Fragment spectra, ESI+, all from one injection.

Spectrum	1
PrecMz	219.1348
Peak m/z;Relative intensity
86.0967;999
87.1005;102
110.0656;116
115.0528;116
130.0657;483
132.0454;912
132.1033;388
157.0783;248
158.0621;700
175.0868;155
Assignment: Ion formula C9H19N2O4+; adduct and structure open. This scan alone may not settle the call. Some main peaks are unassigned, so the spectrum may be mixed. It comes off at 72 s.

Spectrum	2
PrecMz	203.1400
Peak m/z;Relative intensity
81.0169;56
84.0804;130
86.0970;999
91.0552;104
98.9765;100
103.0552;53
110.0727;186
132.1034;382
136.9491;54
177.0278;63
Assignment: Likely formula C9H18N2O3 ([M+H]+, ion C9H19N2O3+). (p = 0.84). It comes off at 69 s.
Assigned peaks: 84.0804 = C5H10N+ | 86.0970 = C5H12N+
Structure candidates for C9H18N2O3 [M+H]+, most likely first: Ala-Leu, CC(C)CC(NC(=O)C(C)N)C(=O)O 0.26 | H-Beta-Ala-Leu-OH, CC(C)CC(NC(=O)CCN)C(=O)O 0.09 | Ala-Ile, CCC(C)C(NC(=O)C(C)N)C(=O)O 0.08 | none of these 0.57

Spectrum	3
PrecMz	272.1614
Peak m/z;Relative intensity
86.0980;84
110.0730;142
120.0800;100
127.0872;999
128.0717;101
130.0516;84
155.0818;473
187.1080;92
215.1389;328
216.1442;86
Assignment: [M+H]+ of C12H21N3O4; a weak lead is Gly-Pro-Val, CC(C)C(NC(=O)C1CCCN1C(=O)CN)C(=O)O or something close to it. (p = 0.63). It comes off at 68 s.
Assigned peaks: 120.0800 = C8H10N+ | 127.0872 = C6H11N2O+ | 155.0818 = C7H11N2O2+ | 187.1080 = C8H15N2O3+ (loss of C4H7NO) | 215.1389 = C10H19N2O3+ (loss of C2H3NO)
Structure candidates for C12H21N3O4 [M+H]+, most likely first: Gly-Pro-Val, CC(C)C(NC(=O)C1CCCN1C(=O)CN)C(=O)O 0.63 | none of these 0.37

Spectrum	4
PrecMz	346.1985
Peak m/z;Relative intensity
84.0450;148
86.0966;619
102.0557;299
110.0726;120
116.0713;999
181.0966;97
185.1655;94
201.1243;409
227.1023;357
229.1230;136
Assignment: Likely formula C15H27N3O6 ([M+H]+, ion C15H28N3O6+). (p = 0.89). It comes off at 83 s.
Assigned peaks: 84.0450 = C4H6NO+ | 86.0966 = C5H12N+ | 102.0557 = C4H8NO2+ | 116.0713 = C5H10NO2+ | 181.0966 = C9H13N2O2+ | 185.1655 = C10H21N2O+ | 201.1243 = C9H17N2O3+ | 227.1023 = C10H15N2O4+

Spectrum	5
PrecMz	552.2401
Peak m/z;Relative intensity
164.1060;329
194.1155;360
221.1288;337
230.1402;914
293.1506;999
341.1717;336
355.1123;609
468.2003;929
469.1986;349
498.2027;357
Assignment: Likely formula C22H37N3O13 ([M+H]+, ion C22H38N3O13+). (p = 0.74). It comes off at 81 s.
Assigned peaks: 164.1060 = C10H14NO+ | 221.1288 = C12H17N2O2+ | 230.1402 = C14H18N2O+• | 293.1506 = C15H21N2O4+ | 341.1717 = C16H25N2O6+ | 468.2003 = C21H30N3O9+ (loss of CH8O4) | 498.2027 = C19H34N2O13+•

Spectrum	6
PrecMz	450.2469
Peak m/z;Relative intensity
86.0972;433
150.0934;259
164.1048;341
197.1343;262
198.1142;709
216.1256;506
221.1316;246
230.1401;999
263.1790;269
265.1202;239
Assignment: By mass alone: 86.0972 C5H12N+. Possible markers: 86.0972 (leucine or isoleucine immonium). It comes off at 84 s.

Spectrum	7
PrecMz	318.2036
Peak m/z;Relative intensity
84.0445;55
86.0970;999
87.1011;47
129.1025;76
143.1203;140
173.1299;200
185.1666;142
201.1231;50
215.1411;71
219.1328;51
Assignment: Likely formula C14H27N3O5 ([M+H]+, ion C14H28N3O5+). (p = 0.86). It comes off at 78 s.
Assigned peaks: 84.0445 = C4H6NO+ | 86.0970 = C5H12N+ | 129.1025 = C6H13N2O+ | 201.1231 = C9H17N2O3+ | 219.1328 = C9H19N2O4+ (loss of C5H9NO)
Structure candidates for C14H27N3O5 [M+H]+, most likely first: Val-Leu-Ser, CC(C)CC(NC(=O)C(N)C(C)C)C(=O)NC(CO)C(=O)O 0.07 | Leu-Ser-Val, CC(C)CC(N)C(=O)NC(CO)C(=O)NC(C(=O)O)C(C)C 0.04 | Ser-Leu-Val, CC(C)CC(NC(=O)C(N)CO)C(=O)NC(C(=O)O)C(C)C 0.04 | Val-Ile-Ser, CCC(C)C(NC(=O)C(N)C(C)C)C(=O)NC(CO)C(=O)O 0.03 | none of these 0.82

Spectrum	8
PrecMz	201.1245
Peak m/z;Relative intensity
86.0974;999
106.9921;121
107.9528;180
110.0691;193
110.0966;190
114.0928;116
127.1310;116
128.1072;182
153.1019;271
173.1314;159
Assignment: Best ion formula, uncertain: C9H17N2O3+. This scan alone may not settle the call. It comes off at 85 s.

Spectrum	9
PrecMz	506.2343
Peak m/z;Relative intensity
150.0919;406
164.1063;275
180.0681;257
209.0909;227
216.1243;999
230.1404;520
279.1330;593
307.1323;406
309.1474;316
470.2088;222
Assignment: Best ion formula, uncertain: C21H36N3O11+. This scan alone may not settle the call. (p = 0.81). It comes off at 84 s.
Assigned peaks: 150.0919 = C9H12NO+ | 164.1063 = C10H14NO+ | 180.0681 = C12H8N2+• | 209.0909 = C10H13N2O3+ | 216.1243 = C10H18NO4+ | 230.1404 = C14H18N2O+• | 279.1330 = C14H19N2O4+ | 309.1474 = C20H21O3+

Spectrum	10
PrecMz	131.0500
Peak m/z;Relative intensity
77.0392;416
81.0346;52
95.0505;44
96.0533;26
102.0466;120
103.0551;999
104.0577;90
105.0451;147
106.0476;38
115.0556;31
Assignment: Ion formula C9H7O+; adduct and structure open. This scan alone may not settle the call. (p = 0.96). It comes off at 68 s.
Assigned peaks: 77.0392 = C6H5+ (loss of C3H2O) | 102.0466 = C8H6+• | 103.0551 = C8H7+ (loss of CO)

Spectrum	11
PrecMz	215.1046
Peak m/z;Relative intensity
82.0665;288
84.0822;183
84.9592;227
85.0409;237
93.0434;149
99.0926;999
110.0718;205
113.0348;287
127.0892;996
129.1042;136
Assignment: Precursor loses C3H2O3 to 129.1042. By mass alone: 99.0926 C5H11N2+. It comes off at 84 s.

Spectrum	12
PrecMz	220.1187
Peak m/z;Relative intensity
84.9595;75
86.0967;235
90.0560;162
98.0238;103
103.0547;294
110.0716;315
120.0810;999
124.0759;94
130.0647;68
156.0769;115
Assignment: Likely formula C9H17NO5 ([M+H]+, ion C9H18NO5+). This scan alone may not settle the call. (p = 0.71). It comes off at 85 s.
Assigned peaks: 86.0967 = C5H12N+ | 98.0238 = C4H4NO2+ | 103.0547 = C8H7+ | 120.0810 = C8H10N+ | 124.0759 = C7H10NO+ (loss of C2H8O4) | 130.0647 = C9H8N+ (loss of H10O5)

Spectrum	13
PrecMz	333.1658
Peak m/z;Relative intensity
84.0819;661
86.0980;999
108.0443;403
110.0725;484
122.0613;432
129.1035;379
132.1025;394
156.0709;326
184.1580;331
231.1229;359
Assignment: Best ion formula, uncertain: C14H25N2O7+. This ion alone may not settle the call. It comes off at 82 s.

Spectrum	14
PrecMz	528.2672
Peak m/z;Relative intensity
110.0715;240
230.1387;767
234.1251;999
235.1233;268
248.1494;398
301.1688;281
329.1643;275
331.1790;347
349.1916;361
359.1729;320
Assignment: Likely formula C23H37N5O9 ([M+H]+, ion C23H38N5O9+). (p = 0.80). It comes off at 69 s.
Assigned peaks: 110.0715 = C5H8N3+ | 235.1233 = C16H15N2+ | 301.1688 = C21H21N2+ | 349.1916 = C22H25N2O2+ | 359.1729 = C20H25NO5+•
Structure candidates for C23H37N5O9 [M+H]+, most likely first: CC(C)CC(NCC(=O)C(O)C(O)C(O)CO)C(=O)NC(Cc1cnc[nH]1)C(=O)N1CCCC1C(=O)O (in silico) 0.17 | CCC(C)C(NCC(=O)C(O)C(O)C(O)CO)C(=O)NC(Cc1cnc[nH]1)C(=O)N1CCCC1C(=O)O (in silico) 0.03 | none of these 0.80

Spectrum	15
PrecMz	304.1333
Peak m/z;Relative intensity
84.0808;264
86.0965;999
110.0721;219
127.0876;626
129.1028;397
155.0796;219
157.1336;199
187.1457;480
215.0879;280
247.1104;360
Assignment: Likely formula C12H21N3O4S ([M+H]+, ion C12H22N3O4S+). This scan alone may not settle the call. (p = 0.72). It comes off at 76 s.
Assigned peaks: 84.0808 = C5H10N+ | 86.0965 = C5H12N+ | 110.0721 = C5H8N3+ | 129.1028 = C6H13N2O+ | 157.1336 = C8H17N2O+ | 247.1104 = C10H19N2O3S+ (loss of C2H3NO)
Structure candidates for C12H21N3O4S [M+H]+, most likely first: Gly-Pro-Met, CSCCC(NC(=O)C1CCCN1C(=O)CN)C(=O)O 0.23 | none of these 0.77

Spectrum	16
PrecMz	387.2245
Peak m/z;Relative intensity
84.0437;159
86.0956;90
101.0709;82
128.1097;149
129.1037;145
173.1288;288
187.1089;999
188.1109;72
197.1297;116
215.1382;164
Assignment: Ion formula C17H31N4O6+; adduct and structure open. This scan alone may not settle the call. It comes off at 80 s.

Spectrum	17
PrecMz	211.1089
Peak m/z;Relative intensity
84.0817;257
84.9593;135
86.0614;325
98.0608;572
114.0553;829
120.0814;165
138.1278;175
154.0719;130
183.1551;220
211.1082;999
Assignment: [M+H]+ of C10H14N2O3; a weak lead is Cyclic-Pro-hyp, O=C1C2CC(O)CN2C(=O)C2CCCN12 or something close to it. Class: Carboxylic acids and derivatives. This scan alone may not settle the call. (p = 0.58). It comes off at 72 s.
Assigned peaks: 84.0817 = C5H10N+ | 98.0608 = C5H8NO+ | 114.0553 = C5H8NO2+ (loss of C5H7NO) | 120.0814 = C8H10N+ (loss of C2H5NO3) | 211.1082 = precursor
Structure candidates for C10H14N2O3 [M+H]+, most likely first: Cyclic-Pro-hyp, O=C1C2CC(O)CN2C(=O)C2CCCN12 0.58 | none of these 0.42

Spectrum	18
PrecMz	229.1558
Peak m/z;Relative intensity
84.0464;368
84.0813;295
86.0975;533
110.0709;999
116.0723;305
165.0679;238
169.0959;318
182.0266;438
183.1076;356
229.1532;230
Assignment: Best ion formula, uncertain: C11H21N2O3+. This scan alone may not settle the call. Some main peaks are unassigned, so the spectrum may be mixed. It comes off at 80 s.

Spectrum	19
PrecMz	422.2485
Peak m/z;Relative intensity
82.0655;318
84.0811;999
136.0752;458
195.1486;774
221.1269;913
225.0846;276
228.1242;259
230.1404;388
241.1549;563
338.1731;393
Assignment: Likely formula C18H35N3O8 ([M+H]+, ion C18H36N3O8+). This scan alone may not settle the call. (p = 0.72). It comes off at 81 s.
Assigned peaks: 82.0655 = C5H8N+ | 84.0811 = C5H10N+ | 136.0752 = C8H10NO+ | 195.1486 = C11H19N2O+ | 228.1242 = C11H18NO4+ | 230.1404 = C14H18N2O+• | 241.1549 = C12H21N2O3+

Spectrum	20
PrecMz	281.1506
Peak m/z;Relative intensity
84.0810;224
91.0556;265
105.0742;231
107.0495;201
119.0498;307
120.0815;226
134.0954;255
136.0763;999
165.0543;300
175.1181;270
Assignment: Likely formula C14H20N2O4 ([M+H]+, ion C14H21N2O4+). Class: Carboxylic acids and derivatives. (p = 0.78). It comes off at 84 s.
Assigned peaks: 84.0810 = C5H10N+ | 107.0495 = C7H7O+ | 119.0498 = C8H7O+ | 120.0815 = C8H10N+ | 134.0954 = C9H12N+ | 136.0763 = C8H10NO+ | 165.0543 = C9H9O3+
Structure candidates for C14H20N2O4 [M+H]+, most likely first: 2-(5-aminopentanoylamino)-3-(4-hydroxyphenyl)propanoic acid, NCCCCC(=O)NC(Cc1ccc(O)cc1)C(=O)O 0.10 | none of these 0.90

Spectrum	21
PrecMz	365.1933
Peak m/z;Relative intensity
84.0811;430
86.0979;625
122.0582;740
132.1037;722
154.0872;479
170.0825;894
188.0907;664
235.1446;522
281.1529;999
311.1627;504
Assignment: Likely formula C15H28N2O8 ([M+H]+, ion C15H29N2O8+). It comes off at 79 s.

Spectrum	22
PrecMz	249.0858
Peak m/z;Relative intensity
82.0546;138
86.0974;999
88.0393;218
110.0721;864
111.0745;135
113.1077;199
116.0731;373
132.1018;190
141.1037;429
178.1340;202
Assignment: Best ion formula, uncertain: C10H14N2NaO4+. This scan alone may not settle the call. (p = 0.70). It comes off at 85 s.
Assigned peaks: 86.0974 = C5H12N+ | 88.0393 = C3H6NO2+ | 113.1077 = C6H13N2+
Structure candidates for C10H14N2O4 [M+Na]+, most likely first: Carbidopa, CC(Cc1ccc(O)c(O)c1)(NN)C(=O)O 0.24 | Porphobilinogen, NCc1[nH]cc(CCC(=O)O)c1CC(=O)O 0.05 | none of these 0.71

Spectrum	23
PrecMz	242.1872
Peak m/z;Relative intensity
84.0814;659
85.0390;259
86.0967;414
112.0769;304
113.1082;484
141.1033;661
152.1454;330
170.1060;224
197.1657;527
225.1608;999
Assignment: Likely formula C12H23N3O2 ([M+H]+, ion C12H24N3O2+). (p = 0.72). It comes off at 83 s.
Assigned peaks: 84.0814 = C5H10N+ | 85.0390 = C3H5N2O+ | 86.0967 = C5H12N+ | 113.1082 = C6H13N2+ | 197.1657 = C11H21N2O+ (loss of CH3NO) | 225.1608 = C12H21N2O2+ (loss of NH3)
Structure candidates for C12H23N3O2 [M+H]+, most likely first: 3-(4-aminobutyl)-6-(2-methylpropyl)piperazine-2,5-dione, CC(C)CC1NC(=O)C(CCCCN)NC1=O 0.40 | 3-(4-aminobutyl)-6-[(2S)-butan-2-yl]piperazine-2,5-dione, CCC(C)C1NC(=O)C(CCCCN)NC1=O (in silico) 0.10 | none of these 0.50

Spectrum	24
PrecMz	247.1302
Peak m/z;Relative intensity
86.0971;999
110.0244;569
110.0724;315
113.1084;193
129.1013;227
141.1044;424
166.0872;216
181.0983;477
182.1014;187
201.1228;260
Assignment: [M+H]+ of C10H18N2O5; a weak lead is aspartylleucine, CC(C)CC(NC(=O)C(N)CC(=O)O)C(=O)O or something close to it. (p = 0.57). It comes off at 76 s.
Assigned peaks: 86.0971 = C5H12N+ | 110.0244 = C5H4NO2+ | 129.1013 = C6H13N2O+ | 166.0872 = C9H12NO2+ (loss of CH7NO3) | 201.1228 = C9H17N2O3+ (loss of CH2O2)
Structure candidates for C10H18N2O5 [M+H]+, most likely first: aspartylleucine, CC(C)CC(NC(=O)C(N)CC(=O)O)C(=O)O 0.57 | Asp-Ile, CCC(C)C(NC(=O)C(N)CC(=O)O)C(=O)O 0.04 | none of these 0.39

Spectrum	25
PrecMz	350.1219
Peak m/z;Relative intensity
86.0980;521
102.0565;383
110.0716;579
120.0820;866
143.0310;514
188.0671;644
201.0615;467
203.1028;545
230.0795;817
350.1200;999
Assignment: Best ion formula, uncertain: C15H21NNaO7+. This scan alone may not settle the call. It comes off at 70 s.

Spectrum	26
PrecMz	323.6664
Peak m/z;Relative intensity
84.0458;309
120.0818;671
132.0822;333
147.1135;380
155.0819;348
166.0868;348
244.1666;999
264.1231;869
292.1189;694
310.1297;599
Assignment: No annotation. It comes off at 71 s.

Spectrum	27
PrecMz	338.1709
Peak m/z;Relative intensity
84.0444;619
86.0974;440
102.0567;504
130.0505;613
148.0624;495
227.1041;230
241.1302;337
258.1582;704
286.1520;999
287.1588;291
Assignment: By mass alone: 130.0505 C5H8NO3+, 84.0444 C4H6NO+. Possible markers: 84.0444 (glutamate or glutamine fragment). Formula candidates: C16H24N3O5+, score 0.25. It comes off at 83 s.

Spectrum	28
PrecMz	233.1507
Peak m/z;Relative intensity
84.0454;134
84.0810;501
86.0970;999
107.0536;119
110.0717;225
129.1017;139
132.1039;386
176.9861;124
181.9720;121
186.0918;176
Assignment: Best ion formula, uncertain: C10H21N2O4+. Class: Carboxylic acids and derivatives. (p = 0.53). It comes off at 72 s.
Assigned peaks: 84.0810 = C5H10N+ | 86.0970 = C5H12N+ | 129.1017 = C6H13N2O+

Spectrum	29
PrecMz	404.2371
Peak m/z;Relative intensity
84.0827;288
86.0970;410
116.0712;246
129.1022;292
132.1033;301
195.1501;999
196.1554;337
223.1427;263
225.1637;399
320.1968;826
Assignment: Best ion formula, uncertain: C18H34N3O7+. This scan alone may not settle the call. (p = 0.70). It comes off at 80 s.
Assigned peaks: 86.0970 = C5H12N+ | 116.0712 = C5H10NO2+ | 129.1022 = C6H13N2O+ | 195.1501 = C11H19N2O+ | 225.1637 = C17H21+ | 320.1968 = C17H26N3O3+ (loss of CH8O4)

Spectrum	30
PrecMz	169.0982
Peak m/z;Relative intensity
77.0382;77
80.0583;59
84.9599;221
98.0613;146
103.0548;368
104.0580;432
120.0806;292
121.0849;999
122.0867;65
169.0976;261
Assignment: Best ion formula, uncertain: C8H13N2O2+. It comes off at 73 s.

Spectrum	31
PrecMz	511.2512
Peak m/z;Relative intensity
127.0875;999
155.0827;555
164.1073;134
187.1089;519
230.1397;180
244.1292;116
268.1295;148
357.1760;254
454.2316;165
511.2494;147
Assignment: [M+H]+ of C22H34N6O8; a weak lead is CC(NC(=O)C1CCCN1C(=O)CNC(=O)C1CC(O)CN1C(=O)C1CCCN1C(=O)CN)C(=O)O or something close to it. Class: Polypeptides. (p = 0.69). It comes off at 75 s.
Assigned peaks: 127.0875 = C6H11N2O+ | 164.1073 = C10H14NO+ | 244.1292 = C10H18N3O4+ | 268.1295 = C12H18N3O4+ | 357.1760 = C15H25N4O6+ | 454.2316 = C20H32N5O7+ (loss of C2H3NO) | 511.2494 = precursor
Structure candidates for C22H34N6O8 [M+H]+, most likely first: CC(NC(=O)C1CCCN1C(=O)CNC(=O)C1CC(O)CN1C(=O)C1CCCN1C(=O)CN)C(=O)O 0.69 | none of these 0.31

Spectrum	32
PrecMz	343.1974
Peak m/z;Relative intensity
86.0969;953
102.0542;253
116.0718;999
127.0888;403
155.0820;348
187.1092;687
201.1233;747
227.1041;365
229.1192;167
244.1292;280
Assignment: Likely formula C15H26N4O5 ([M+H]+, ion C15H27N4O5+). (p = 0.73). It comes off at 83 s.
Assigned peaks: 86.0969 = C5H12N+ | 102.0542 = C4H8NO2+ | 155.0820 = C7H11N2O2+ | 201.1233 = C9H17N2O3+ | 227.1041 = C13H13N3O+• | 229.1192 = C10H17N2O4+ | 244.1292 = C10H18N3O4+ (loss of C5H9NO)

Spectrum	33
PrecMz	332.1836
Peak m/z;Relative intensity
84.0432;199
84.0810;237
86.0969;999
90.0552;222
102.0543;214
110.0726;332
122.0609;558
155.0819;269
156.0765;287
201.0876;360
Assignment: Likely formula C14H25N3O6 ([M+H]+, ion C14H26N3O6+). This scan alone may not settle the call. (p = 0.89). It comes off at 86 s.
Assigned peaks: 84.0810 = C5H10N+ | 86.0969 = C5H12N+ | 90.0552 = C3H8NO2+ | 102.0543 = C4H8NO2+ | 122.0609 = C7H8NO+ | 155.0819 = C7H11N2O2+ | 156.0765 = C6H10N3O2+ | 201.0876 = C8H13N2O4+

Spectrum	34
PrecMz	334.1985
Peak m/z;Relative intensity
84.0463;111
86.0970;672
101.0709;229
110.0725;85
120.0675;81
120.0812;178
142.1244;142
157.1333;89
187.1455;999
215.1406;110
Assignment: Likely formula C14H27N3O6 ([M+H]+, ion C14H28N3O6+). It comes off at 75 s.

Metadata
Source: Cutibacterium acnes
Mass spectrometer: maXis
Preparation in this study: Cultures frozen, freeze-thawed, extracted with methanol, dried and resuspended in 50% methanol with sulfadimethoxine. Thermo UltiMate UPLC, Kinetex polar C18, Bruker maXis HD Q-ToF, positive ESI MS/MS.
Material: bacterial culture
Method: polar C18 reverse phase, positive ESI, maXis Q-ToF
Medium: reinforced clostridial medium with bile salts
Strain: Propionibacterium acnes HL001PA1
Extract: methanol
Time: 72 h anaerobic incubation
Data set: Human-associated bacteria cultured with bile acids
